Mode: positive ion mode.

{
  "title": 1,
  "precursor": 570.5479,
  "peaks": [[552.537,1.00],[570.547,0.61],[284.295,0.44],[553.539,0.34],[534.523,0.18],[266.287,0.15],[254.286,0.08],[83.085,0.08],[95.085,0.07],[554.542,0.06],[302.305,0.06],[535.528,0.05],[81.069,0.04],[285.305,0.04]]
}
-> Tentatively the lipid Cer 35:0;O3 (C35H71NO4, [M+H]+). Confidence 0.52. RT 8.5 min.
Assigned peaks: 81.069: C6H9+; 83.085: C6H11+; 95.085: C7H11+; 254.286: C17H36N+; 284.295: C18H38NO+; 302.305: C18H40NO2+; 534.523: C35H68NO2+ (loss of 2 H2O); 552.537: C35H70NO3+ (loss of H2O); 570.547: C35H72NO4+ precursor

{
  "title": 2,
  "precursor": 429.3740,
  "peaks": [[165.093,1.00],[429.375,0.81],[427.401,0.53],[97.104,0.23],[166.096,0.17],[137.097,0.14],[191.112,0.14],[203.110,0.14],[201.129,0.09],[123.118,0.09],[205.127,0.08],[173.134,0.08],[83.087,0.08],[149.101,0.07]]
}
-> Composition C29H49O2+; not identified further. Much of the strong signal is not assigned to this ion. RT 8.5 min.

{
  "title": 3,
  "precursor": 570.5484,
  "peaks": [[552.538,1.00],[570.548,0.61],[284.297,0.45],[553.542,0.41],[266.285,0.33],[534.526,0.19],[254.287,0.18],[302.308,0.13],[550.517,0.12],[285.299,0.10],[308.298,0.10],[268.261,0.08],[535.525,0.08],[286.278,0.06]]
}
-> Tentatively the lipid Cer 35:0;O3 (C35H71NO4, [M+H]+). Confidence 0.50. RT 8.5 min.
Assigned peaks: 266.285: C18H36N+; 284.297: C18H38NO+; 534.526: C35H68NO2+ (loss of 2 H2O); 552.538: C35H70NO3+ (loss of H2O); 570.548: C35H72NO4+ precursor

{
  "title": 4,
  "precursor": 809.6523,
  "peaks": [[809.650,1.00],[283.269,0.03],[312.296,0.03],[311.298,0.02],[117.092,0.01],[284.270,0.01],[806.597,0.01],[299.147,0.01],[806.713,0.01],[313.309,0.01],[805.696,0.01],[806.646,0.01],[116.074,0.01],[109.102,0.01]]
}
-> Ion formula probably C46H90NaO9+. This ion alone may not settle the call. RT 8.5 min.

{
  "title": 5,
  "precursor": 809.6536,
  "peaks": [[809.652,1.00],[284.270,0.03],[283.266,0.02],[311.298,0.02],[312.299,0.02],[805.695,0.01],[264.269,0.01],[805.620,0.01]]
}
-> Ion formula probably C46H90NaO9+. This ion alone may not settle the call. RT 8.5 min.

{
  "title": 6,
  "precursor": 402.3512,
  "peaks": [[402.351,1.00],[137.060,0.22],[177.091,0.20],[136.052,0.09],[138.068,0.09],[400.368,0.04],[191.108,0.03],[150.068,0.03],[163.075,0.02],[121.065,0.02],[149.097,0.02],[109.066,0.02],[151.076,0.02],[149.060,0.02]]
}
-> Small ions: 149.097 C10H13O+. Formula: undetermined. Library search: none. RT 8.5 min.

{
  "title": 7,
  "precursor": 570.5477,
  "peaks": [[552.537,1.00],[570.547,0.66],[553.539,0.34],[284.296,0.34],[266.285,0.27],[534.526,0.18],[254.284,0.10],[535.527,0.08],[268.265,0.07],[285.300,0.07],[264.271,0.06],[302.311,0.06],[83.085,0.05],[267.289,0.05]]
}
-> Tentatively the lipid Cer 35:0;O3 (C35H71NO4, [M+H]+). Confidence 0.52. RT 8.5 min.
Assigned peaks: 83.085: C6H11+; 254.284: C17H36N+; 266.285: C18H36N+; 268.265: C17H34NO+; 284.296: C18H38NO+; 534.526: C35H68NO2+ (loss of 2 H2O); 552.537: C35H70NO3+ (loss of H2O); 570.547: C35H72NO4+ precursor

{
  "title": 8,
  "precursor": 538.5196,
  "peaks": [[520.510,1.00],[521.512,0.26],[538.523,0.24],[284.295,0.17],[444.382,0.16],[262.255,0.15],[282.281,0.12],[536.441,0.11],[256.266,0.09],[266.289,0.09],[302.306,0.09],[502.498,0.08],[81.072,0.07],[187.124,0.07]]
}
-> Likely formula C34H67NO3 ([M+H]+, ion C34H68NO3+). Likely class: Sphingolipids. Confidence 0.98. RT 8.6 min.
Assigned peaks: 262.255: C18H32N+; 282.281: C18H36NO+; 284.295: C18H38NO+; 302.306: C18H40NO2+; 502.498: C34H64NO+ (loss of 2 H2O); 520.510: C34H66NO2+ (loss of H2O); 538.523: C34H68NO3+ precursor

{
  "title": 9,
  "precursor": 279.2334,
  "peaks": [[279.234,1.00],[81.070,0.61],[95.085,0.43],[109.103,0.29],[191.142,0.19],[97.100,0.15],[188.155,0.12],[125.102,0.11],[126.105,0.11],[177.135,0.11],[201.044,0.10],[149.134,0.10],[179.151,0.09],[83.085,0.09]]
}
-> Ion formula probably C18H31O2+. Confidence 0.87. RT 8.6 min.
Assigned peaks: 81.070: C6H9+; 83.085: C6H11+; 95.085: C7H11+; 191.142: C13H19O+ (loss of C5H12O); 279.234: C18H31O2+ precursor

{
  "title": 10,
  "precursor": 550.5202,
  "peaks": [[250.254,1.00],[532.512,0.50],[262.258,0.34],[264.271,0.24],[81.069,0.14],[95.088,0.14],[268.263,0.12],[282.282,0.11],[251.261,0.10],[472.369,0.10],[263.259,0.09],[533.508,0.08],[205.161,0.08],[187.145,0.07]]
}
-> Likely formula C35H67NO3 ([M+H]+, ion C35H68NO3+). Likely class: Sphingolipids. Confidence 0.86. RT 8.6 min.
Assigned peaks: 81.069: C6H9+; 250.254: C17H32N+; 268.263: C17H34NO+; 282.282: C18H36NO+; 532.512: C35H66NO2+ (loss of H2O)

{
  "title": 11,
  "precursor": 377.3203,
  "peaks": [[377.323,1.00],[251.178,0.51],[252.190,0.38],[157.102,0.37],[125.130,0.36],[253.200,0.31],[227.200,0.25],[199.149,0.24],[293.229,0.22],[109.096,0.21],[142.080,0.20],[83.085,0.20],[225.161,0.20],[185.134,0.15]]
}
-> Ion formula probably C28H41+. A better scan would help confirm this. RT 8.6 min.

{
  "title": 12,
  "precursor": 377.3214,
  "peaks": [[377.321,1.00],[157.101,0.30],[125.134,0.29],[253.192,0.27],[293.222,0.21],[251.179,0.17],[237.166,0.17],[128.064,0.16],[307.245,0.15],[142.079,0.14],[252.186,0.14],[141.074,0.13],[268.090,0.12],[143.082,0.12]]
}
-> Composition C28H41+; not identified further. A better scan would help confirm this. RT 8.7 min.

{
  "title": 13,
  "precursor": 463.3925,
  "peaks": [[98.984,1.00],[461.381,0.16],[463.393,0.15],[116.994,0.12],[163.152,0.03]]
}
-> Ion formula probably C26H56O4P+. Confidence 0.51. RT 8.7 min.
Assigned peaks: 98.984: H4O4P+; 463.393: C26H56O4P+ precursor

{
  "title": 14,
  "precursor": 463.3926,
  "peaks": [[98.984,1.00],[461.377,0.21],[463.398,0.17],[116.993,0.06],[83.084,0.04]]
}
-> Ion formula probably C26H56O4P+. Confidence 0.51. RT 8.7 min.
Assigned peaks: 98.984: H4O4P+

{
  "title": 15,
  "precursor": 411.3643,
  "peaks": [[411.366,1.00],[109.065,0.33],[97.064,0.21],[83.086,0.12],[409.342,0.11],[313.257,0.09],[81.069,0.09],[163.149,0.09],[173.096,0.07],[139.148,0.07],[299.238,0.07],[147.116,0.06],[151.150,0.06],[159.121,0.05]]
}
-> Likely formula C29H46O ([M+H]+, ion C29H47O+). A better scan would help confirm this. Confidence 0.72. RT 8.7 min.
Chance of each structure for C29H46O [M+H]+: Stigmasta-4,22-dien-3-one, CCC(C=CC(C)C1CCC2C3CCC4=CC(=O)CCC4(C)C3CCC12C)C(C)C 15%; C=C(CCC(C)C1CCC2C3CCC4=CC(=O)CCC4(C)C3CCC12C)C(C)(C)C 4%; C=C(C)C(C)(C)CCC(C)C1CCC2C3CCC4=CC(=O)CCC4(C)C3CCC12C 3%; not listed 78%
Assigned peaks: 81.069: C6H9+; 83.086: C6H11+; 97.064: C6H9O+; 109.065: C7H9O+; 139.148: C10H19+; 147.116: C11H15+; 163.149: C12H19+; 173.096: C12H13O+; 299.238: C21H31O+; 411.366: C29H47O+ precursor

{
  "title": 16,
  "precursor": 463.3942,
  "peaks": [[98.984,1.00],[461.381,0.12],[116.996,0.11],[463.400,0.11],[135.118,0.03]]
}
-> Ion formula probably C26H56O4P+. Confidence 0.51. RT 8.7 min.
Assigned peaks: 98.984: H4O4P+

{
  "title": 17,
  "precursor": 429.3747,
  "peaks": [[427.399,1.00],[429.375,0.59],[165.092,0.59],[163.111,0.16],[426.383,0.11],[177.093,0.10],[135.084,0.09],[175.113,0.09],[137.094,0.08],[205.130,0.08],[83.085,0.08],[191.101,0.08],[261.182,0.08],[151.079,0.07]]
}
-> Composition C29H49O2+; not identified further. A better scan would help confirm this. RT 8.7 min.

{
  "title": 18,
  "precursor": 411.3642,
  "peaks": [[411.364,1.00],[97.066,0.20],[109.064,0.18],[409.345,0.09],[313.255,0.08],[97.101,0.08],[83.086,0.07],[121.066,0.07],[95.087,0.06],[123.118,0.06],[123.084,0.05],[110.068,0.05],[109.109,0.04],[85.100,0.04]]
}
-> Ion formula probably C29H47O+. A better scan would help confirm this. Confidence 0.80. RT 8.8 min.
Chance of each structure for C29H46O [M+H]+: Stigmasta-4,22-dien-3-one, CCC(C=CC(C)C1CCC2C3CCC4=CC(=O)CCC4(C)C3CCC12C)C(C)C 6%; C=C(CCC(C)C1CCC2C3CCC4=CC(=O)CCC4(C)C3CCC12C)C(C)(C)C 5%; CCC(=CCC(C)C)C(C)C1CCC2C3CCC4=CC(=O)CCC4(C)C3CCC12C 4%; C=C(C)C(C)(C)CCC(C)C1CCC2C3CCC4=CC(=O)CCC4(C)C3CCC12C 4%; not listed 81%
Assigned peaks: 83.086: C6H11+; 85.100: C6H13+; 95.087: C7H11+; 97.066: C6H9O+; 97.101: C7H13+; 109.064: C7H9O+; 121.066: C8H9O+; 123.118: C9H15+; 313.255: C22H33O+ (loss of C7H14); 411.364: C29H47O+ precursor

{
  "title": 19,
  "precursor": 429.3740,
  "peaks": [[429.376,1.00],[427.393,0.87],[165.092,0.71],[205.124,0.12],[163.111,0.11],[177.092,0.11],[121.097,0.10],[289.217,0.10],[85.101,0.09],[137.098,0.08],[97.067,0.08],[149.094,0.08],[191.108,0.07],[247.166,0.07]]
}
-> Ion formula probably C29H49O2+. Confidence 0.84. RT 8.8 min.
Assigned peaks: 85.101: C6H13+; 163.111: C11H15O+; 165.092: C10H13O2+; 177.092: C11H13O2+; 191.108: C12H15O2+; 205.124: C13H17O2+; 289.217: C19H29O2+; 429.376: C29H49O2+ precursor

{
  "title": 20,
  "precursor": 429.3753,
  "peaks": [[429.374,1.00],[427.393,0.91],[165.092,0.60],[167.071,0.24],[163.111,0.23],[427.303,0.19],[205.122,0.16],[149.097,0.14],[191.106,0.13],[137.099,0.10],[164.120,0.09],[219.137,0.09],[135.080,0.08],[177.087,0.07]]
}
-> Composition C29H49O2+; not identified further. A better scan would help confirm this. Confidence 0.93. RT 8.8 min.
Assigned peaks: 135.080: C9H11O+; 149.097: C10H13O+; 163.111: C11H15O+; 165.092: C10H13O2+; 191.106: C12H15O2+; 205.122: C13H17O2+; 219.137: C14H19O2+; 429.374: C29H49O2+ precursor

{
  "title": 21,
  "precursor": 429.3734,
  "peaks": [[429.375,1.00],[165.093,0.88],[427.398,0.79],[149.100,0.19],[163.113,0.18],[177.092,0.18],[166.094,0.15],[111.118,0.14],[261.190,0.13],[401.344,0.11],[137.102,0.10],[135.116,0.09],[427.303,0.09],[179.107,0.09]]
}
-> Composition C29H49O2+; not identified further. Much of the strong signal is not assigned to this ion. RT 8.8 min.

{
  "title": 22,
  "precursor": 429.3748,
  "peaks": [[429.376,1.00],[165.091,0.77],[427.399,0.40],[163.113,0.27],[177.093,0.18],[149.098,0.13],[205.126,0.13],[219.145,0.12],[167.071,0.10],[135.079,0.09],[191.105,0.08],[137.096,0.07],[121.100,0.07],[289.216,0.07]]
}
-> Ion formula probably C29H49O2+. Confidence 0.63. RT 8.8 min.
Assigned peaks: 135.079: C9H11O+; 137.096: C9H13O+; 163.113: C11H15O+; 165.091: C10H13O2+; 191.105: C12H15O2+; 289.216: C19H29O2+; 429.376: C29H49O2+ precursor

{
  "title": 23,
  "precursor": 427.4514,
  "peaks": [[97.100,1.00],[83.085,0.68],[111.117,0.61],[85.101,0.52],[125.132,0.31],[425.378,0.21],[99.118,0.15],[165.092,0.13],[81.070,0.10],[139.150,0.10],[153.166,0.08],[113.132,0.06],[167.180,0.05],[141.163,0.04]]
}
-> Ion formula probably C28H59O2+. Confidence 0.51. RT 8.9 min.
Chance of each structure for C28H58O2 [M+H]+: 1,28-Octacosanediol, OCCCCCCCCCCCCCCCCCCCCCCCCCCCCO 18%; not listed 82%
Assigned peaks: 81.070: C6H9+; 83.085: C6H11+; 85.101: C6H13+; 97.100: C7H13+; 99.118: C7H15+; 111.117: C8H15+; 113.132: C8H17+; 125.132: C9H17+; 167.180: C12H23+

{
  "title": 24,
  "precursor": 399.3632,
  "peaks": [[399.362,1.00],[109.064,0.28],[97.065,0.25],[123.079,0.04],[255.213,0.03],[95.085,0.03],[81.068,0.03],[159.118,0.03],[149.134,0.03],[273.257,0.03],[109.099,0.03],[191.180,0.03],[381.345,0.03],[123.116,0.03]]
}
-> Tentatively campest-4-en-3-one, CC(C)C(C)CCC(C)C1CCC2C3CCC4=CC(=O)CCC4(C)C3CCC12C (C28H46O, [M+H]+). Likely class: Steroids and steroid derivatives. Confidence 0.66. RT 8.9 min.
Chance of each structure for C28H46O [M+H]+: campest-4-en-3-one, CC(C)C(C)CCC(C)C1CCC2C3CCC4=CC(=O)CCC4(C)C3CCC12C 66%; CCC(C)CCCC(C)C1CCC2C3CCC4=CC(=O)CCC4(C)C3CCC12C 3%; not listed 31%
Assigned peaks: 95.085: C7H11+; 97.065: C6H9O+; 109.064: C7H9O+; 123.116: C9H15+; 149.134: C11H17+; 159.118: C12H15+; 191.180: C14H23+; 273.257: C20H33+; 399.362: C28H47O+ precursor

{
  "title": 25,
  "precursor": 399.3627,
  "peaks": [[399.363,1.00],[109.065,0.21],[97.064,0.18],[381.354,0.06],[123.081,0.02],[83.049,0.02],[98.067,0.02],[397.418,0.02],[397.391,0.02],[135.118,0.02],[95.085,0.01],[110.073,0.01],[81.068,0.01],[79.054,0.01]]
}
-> Tentatively campest-4-en-3-one, CC(C)C(C)CCC(C)C1CCC2C3CCC4=CC(=O)CCC4(C)C3CCC12C (C28H46O, [M+H]+). Likely class: Steroids and steroid derivatives. Confidence 0.67. RT 9.0 min.
Chance of each structure for C28H46O [M+H]+: campest-4-en-3-one, CC(C)C(C)CCC(C)C1CCC2C3CCC4=CC(=O)CCC4(C)C3CCC12C 67%; CCC(C)CCCC(C)C1CCC2C3CCC4=CC(=O)CCC4(C)C3CCC12C 3%; not listed 30%
Assigned peaks: 79.054: C6H7+; 83.049: C5H7O+; 95.085: C7H11+; 109.065: C7H9O+; 123.081: C8H11O+; 135.118: C10H15+; 381.354: C28H45+ (loss of H2O); 399.363: C28H47O+ precursor

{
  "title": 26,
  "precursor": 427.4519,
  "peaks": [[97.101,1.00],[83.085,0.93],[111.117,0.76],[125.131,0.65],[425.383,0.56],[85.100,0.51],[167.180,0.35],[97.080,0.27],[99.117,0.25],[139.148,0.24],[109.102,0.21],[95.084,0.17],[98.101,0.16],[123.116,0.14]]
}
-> Ion formula probably C28H59O2+. Confidence 0.51. RT 9.0 min.
Chance of each structure for C28H58O2 [M+H]+: 1,28-Octacosanediol, OCCCCCCCCCCCCCCCCCCCCCCCCCCCCO 17%; not listed 83%
Assigned peaks: 83.085: C6H11+; 85.100: C6H13+; 97.101: C7H13+; 99.117: C7H15+; 109.102: C8H13+; 111.117: C8H15+; 123.116: C9H15+; 139.148: C10H19+; 167.180: C12H23+

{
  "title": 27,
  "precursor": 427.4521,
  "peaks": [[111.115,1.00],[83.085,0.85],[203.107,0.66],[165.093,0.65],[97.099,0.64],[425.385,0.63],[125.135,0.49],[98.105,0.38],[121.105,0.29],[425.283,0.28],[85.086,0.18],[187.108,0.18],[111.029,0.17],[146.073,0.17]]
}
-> Small ions: 83.085 C6H11+. Formula: undetermined. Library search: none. RT 9.0 min.

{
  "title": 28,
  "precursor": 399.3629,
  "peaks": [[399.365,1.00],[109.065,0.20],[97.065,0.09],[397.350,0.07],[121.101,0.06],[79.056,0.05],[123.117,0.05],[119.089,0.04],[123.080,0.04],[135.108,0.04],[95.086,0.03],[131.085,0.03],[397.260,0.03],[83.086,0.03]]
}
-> Likely formula C28H46O ([M+H]+, ion C28H47O+). Likely class: Steroids and steroid derivatives. Confidence 0.76. RT 9.0 min.
Chance of each structure for C28H46O [M+H]+: CCC(C)CCCC(C)C1CCC2C3CCC4=CC(=O)CCC4(C)C3CCC12C 22%; campest-4-en-3-one, CC(C)C(C)CCC(C)C1CCC2C3CCC4=CC(=O)CCC4(C)C3CCC12C 6%; CC(C)CCCC(C)C1CCC2C3C(C)CC4=CC(=O)CCC4(C)C3CCC12C 4%; Brassicasterol, CC(C)C(C)C=CC(C)C1CCC2C3CC=C4CC(O)CCC4(C)C3CCC12C 4%; not listed 64%
Assigned peaks: 83.086: C6H11+; 95.086: C7H11+; 97.065: C6H9O+; 109.065: C7H9O+; 121.101: C9H13+; 123.080: C8H11O+; 123.117: C9H15+; 131.085: C10H11+; 399.365: C28H47O+ precursor

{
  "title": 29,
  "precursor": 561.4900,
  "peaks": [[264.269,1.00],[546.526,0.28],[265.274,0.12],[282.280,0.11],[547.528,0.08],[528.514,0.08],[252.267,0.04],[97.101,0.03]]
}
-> Ion formula probably C36H65O4+. A better scan would help confirm this. Much of the strong signal is not assigned to this ion. RT 9.0 min.

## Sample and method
Species: Homo sapiens
Instrument: maXis
Preparation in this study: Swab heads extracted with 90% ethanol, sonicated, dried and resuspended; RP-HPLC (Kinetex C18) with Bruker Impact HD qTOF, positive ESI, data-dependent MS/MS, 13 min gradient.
Extract: 90% ethanol
Method: RP C18 LC-MS/MS positive, maXis qTOF
Material: feces (swab extract)
Title: AMG 500 antibiotics 09222016
Repository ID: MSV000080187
